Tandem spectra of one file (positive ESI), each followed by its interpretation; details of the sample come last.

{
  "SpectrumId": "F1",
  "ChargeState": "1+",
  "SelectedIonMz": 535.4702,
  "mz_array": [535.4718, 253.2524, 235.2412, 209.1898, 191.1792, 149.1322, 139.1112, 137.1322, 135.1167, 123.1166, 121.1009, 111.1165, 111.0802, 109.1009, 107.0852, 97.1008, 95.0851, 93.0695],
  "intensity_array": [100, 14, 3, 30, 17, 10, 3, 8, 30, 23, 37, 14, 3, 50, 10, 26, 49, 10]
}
Tentative composition C34H63O4+. Eluted at 17.7 min.
Assigned peaks: 93.0695 C7H9+; 95.0851 C7H11+; 97.1008 C7H13+; 107.0852 C8H11+; 109.1009 C8H13+; 111.0802 C7H11O+; 111.1165 C8H15+; 121.1009 C9H13+; 123.1166 C9H15+; 135.1167 C10H15+; 137.1322 C10H17+; 139.1112 C9H15O+; 149.1322 C11H17+; 191.1792 C14H23+; 209.1898 C14H25O+; 235.2412 C17H31+; 253.2524 C17H33O+; 535.4718 C34H63O4+ precursor

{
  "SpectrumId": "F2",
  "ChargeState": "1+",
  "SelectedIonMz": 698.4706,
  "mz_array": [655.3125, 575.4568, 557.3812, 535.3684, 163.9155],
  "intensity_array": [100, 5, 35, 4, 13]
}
The ion is C36H70NNaO8P+. This scan alone may not settle the call. Some main peaks are unassigned, so the spectrum may be mixed. Eluted at 17.7 min.

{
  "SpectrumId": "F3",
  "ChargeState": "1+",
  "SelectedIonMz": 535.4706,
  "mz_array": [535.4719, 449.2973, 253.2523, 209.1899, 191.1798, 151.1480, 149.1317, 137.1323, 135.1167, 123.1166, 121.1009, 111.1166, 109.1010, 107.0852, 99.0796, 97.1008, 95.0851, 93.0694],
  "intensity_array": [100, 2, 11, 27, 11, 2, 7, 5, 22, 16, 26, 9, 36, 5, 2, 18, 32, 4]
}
Tentative composition C34H63O4+. Eluted at 17.8 min.
Assigned peaks: 93.0694 C7H9+; 95.0851 C7H11+; 97.1008 C7H13+; 99.0796 C6H11O+; 107.0852 C8H11+; 109.1010 C8H13+; 111.1166 C8H15+; 121.1009 C9H13+; 123.1166 C9H15+; 135.1167 C10H15+; 137.1323 C10H17+; 149.1317 C11H17+; 151.1480 C11H19+; 191.1798 C14H23+; 209.1899 C14H25O+; 253.2523 C17H33O+; 535.4719 C34H63O4+ precursor

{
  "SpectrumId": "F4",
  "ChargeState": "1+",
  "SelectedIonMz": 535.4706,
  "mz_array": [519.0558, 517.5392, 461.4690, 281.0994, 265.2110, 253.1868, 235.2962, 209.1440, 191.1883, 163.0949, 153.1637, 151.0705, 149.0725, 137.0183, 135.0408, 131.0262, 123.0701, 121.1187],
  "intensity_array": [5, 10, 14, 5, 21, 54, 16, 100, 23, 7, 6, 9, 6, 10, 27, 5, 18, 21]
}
The ion is C34H63O4+. This scan alone may not settle the call. Some main peaks are unassigned, so the spectrum may be mixed. Eluted at 17.8 min.

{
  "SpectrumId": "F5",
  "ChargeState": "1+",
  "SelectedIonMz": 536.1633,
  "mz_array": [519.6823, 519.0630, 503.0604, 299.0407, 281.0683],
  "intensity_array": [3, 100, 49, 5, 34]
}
Reads as siloxane background ion. This scan alone may not settle the call. (p = 0.93). Eluted at 18.2 min.

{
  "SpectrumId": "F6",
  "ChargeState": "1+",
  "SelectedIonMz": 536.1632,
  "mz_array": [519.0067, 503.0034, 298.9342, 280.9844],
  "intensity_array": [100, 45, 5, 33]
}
Reads as siloxane background ion. This scan alone may not settle the call. (p = 0.93). Eluted at 18.4 min.

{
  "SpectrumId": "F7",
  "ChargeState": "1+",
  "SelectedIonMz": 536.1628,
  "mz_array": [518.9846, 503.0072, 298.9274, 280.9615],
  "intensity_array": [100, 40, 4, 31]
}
Reads as siloxane background ion. This scan alone may not settle the call. (p = 0.93). Eluted at 18.5 min.

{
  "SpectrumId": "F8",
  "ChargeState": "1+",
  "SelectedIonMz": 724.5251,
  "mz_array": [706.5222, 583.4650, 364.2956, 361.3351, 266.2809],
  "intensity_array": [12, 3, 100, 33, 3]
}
The ion is C41H75NO7P+. Class: Glycerophospholipids. This scan alone may not settle the call. (p = 0.98). Eluted at 19.8 min.
Assigned peaks: 361.3351 C24H43NO+•; 364.2956 C19H43NO3P+

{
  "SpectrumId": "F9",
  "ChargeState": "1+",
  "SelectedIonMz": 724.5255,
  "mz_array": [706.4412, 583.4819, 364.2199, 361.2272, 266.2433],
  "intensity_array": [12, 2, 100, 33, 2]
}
Tentative composition C41H75NO7P+. This scan alone may not settle the call. (p = 0.74). Eluted at 19.9 min.

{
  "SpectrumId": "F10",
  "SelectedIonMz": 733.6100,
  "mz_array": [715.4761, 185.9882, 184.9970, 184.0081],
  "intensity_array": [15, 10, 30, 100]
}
Tentative composition C41H84N2O6P+. What was isolated is the M+2 isotope of that ion. Eluted at 20.1 min.

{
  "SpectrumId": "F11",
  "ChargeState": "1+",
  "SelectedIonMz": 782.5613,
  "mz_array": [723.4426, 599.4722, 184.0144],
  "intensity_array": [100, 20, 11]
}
The ion is C42H82NNaO8P+. This scan alone may not settle the call. Some main peaks are unassigned, so the spectrum may be mixed. Eluted at 20.3 min.

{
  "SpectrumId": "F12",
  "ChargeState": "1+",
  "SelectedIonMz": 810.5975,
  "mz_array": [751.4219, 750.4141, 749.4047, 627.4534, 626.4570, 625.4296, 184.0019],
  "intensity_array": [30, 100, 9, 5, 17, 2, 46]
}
Tentative composition C46H85NO8P+. Some main peaks are unassigned, so the spectrum may be mixed. Eluted at 20.6 min.

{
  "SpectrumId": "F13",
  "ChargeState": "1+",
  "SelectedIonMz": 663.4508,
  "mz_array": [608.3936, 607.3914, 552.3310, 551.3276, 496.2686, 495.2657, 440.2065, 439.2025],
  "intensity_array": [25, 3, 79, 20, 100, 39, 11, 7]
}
[M+H]+ of C42H63O4P, probably Tris(2,4-di-tert-butylphenyl)phosphate, CC(C)(C)c1ccc(OP(=O)(Oc2ccc(C(C)(C)C)cc2C(C)(C)C)Oc2ccc(C(C)(C)C)cc2C(C)(C)C)c(C(C)(C)C)c1. Eluted at 20.7 min.

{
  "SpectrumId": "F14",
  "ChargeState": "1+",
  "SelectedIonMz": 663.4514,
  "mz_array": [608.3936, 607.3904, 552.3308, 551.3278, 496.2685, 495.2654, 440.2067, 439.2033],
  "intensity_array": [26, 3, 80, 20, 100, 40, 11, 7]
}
[M+H]+ of C42H63O4P, probably Tris(2,4-di-tert-butylphenyl)phosphate, CC(C)(C)c1ccc(OP(=O)(Oc2ccc(C(C)(C)C)cc2C(C)(C)C)Oc2ccc(C(C)(C)C)cc2C(C)(C)C)c(C(C)(C)C)c1. Eluted at 20.9 min.

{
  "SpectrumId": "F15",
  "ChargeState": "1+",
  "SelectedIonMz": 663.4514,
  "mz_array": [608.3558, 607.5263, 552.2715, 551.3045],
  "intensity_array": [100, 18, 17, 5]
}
The ion is C42H64O4P+. This scan alone may not settle the call. Some main peaks are unassigned, so the spectrum may be mixed. Eluted at 20.9 min.

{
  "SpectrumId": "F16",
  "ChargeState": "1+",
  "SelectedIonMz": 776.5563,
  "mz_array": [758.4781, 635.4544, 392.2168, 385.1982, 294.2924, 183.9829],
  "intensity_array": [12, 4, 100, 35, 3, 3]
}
The ion is C45H79NO7P+. This scan alone may not settle the call. (p = 0.98). Eluted at 21.2 min.
Assigned peaks: 392.2168 C18H35NO6P+

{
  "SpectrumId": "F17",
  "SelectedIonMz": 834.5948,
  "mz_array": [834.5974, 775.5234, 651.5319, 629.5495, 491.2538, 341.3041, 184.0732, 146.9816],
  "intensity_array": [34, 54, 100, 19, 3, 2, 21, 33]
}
Tentative composition C46H86NNaO8P+. (p = 0.59). Eluted at 21.3 min.
Assigned peaks: 146.9816 C2H5NaO4P+; 775.5234 C43H77NaO8P+ (C3H9N lost); 834.5974 C46H86NNaO8P+ precursor

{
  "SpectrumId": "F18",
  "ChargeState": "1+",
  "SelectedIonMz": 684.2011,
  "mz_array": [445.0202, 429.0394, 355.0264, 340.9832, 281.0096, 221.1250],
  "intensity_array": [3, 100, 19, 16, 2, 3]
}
Reads as siloxane background ion. This scan alone may not settle the call. (p = 0.93). Eluted at 21.3 min.

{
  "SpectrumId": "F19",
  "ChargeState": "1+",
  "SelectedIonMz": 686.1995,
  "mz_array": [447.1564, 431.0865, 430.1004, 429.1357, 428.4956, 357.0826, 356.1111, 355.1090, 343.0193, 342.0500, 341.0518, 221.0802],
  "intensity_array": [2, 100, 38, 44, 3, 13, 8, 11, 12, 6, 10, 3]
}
Reads as siloxane background ion. This scan alone may not settle the call. (p = 0.93). Eluted at 21.3 min.

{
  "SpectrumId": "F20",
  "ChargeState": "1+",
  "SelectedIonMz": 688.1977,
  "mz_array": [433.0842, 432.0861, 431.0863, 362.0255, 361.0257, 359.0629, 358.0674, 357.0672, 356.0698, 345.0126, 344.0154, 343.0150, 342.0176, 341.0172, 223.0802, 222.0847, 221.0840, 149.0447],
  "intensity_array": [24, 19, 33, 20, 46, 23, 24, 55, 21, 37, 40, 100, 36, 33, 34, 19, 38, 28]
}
Tentative formulas, best first: C34H35NNaO13+ 0.11. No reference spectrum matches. Eluted at 21.3 min.

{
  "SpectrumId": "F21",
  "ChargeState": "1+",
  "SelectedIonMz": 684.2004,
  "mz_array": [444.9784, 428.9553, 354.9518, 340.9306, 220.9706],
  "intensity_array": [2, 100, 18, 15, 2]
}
Reads as siloxane background ion. This scan alone may not settle the call. (p = 0.93). Eluted at 21.5 min.

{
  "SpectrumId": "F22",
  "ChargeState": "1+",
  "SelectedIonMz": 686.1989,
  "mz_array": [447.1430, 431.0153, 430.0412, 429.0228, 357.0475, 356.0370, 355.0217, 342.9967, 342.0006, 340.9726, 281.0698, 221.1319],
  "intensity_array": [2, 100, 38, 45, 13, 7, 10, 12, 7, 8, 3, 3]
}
Reads as siloxane background ion. This scan alone may not settle the call. (p = 0.93). Eluted at 21.5 min.

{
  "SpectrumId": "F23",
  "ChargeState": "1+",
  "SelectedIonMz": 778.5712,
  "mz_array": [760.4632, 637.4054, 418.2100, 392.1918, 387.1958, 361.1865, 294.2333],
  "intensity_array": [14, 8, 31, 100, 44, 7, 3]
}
The ion is C45H81NO7P+. This scan alone may not settle the call. Eluted at 21.6 min.

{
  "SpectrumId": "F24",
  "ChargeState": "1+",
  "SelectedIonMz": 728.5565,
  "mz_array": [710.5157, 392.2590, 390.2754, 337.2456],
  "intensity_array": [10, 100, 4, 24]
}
A weak lead: PE 36:1, C41H80NO8P, [M+H-H2O]+. This scan alone may not settle the call. (p = 0.67). Eluted at 21.8 min.
Assigned peaks: 392.2590 C26H34NO2+

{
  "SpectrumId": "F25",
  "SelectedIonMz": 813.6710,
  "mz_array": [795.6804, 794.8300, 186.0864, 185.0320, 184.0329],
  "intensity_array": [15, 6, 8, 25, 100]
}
Tentative composition C47H92N2O6P+. What was isolated is the M+2 isotope of that ion. Eluted at 22.0 min.

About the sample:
Instrument: LTQ Velos ETD
Method: LC-MS/MS lipidomics positive mode
Run type: pooled QC
Dataset: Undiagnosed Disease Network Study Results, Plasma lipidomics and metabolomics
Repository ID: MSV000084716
